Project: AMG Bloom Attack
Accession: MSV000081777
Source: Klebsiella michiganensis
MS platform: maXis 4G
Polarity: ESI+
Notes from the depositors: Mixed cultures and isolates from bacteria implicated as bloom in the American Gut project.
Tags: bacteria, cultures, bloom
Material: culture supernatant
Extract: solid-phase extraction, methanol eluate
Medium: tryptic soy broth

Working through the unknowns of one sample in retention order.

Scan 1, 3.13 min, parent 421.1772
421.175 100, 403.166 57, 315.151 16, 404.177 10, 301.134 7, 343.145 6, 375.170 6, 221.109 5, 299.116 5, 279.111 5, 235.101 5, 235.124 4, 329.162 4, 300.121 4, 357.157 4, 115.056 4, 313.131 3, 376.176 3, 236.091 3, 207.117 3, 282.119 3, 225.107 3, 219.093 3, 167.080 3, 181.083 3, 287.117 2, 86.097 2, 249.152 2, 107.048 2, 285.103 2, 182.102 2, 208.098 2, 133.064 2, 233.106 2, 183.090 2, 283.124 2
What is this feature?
Mass differences fit H2O to 403.166, CH2O2 to 375.170. Candidate ion formulas, none certain: C19H30N2NaO5S+ (score 0.22, explains 100%). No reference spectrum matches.

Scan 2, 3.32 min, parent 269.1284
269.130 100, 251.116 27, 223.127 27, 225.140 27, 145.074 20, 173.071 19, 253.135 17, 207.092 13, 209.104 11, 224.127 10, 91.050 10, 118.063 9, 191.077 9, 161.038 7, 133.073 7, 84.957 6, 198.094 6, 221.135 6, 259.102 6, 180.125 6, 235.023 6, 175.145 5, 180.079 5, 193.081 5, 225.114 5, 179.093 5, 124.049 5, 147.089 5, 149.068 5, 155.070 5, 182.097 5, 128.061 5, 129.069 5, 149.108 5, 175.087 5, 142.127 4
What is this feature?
Mass differences fit H2O to 251.116, CO2 to 225.140. Composition C16H17N2O2+; not identified further.

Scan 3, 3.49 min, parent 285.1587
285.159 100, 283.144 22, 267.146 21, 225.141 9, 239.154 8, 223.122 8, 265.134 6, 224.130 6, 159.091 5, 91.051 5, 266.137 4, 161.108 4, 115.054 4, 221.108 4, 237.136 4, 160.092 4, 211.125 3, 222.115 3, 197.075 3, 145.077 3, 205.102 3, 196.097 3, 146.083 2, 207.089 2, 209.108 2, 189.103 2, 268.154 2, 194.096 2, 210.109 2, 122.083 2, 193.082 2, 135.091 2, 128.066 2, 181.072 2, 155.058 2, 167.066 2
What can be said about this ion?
Mass differences fit H2O to 267.146, CH2O2 to 239.154. C17H21N2O2+; most likely C17H20N2O2 as [M+H]+. No structure assigned. Confidence 0.80.
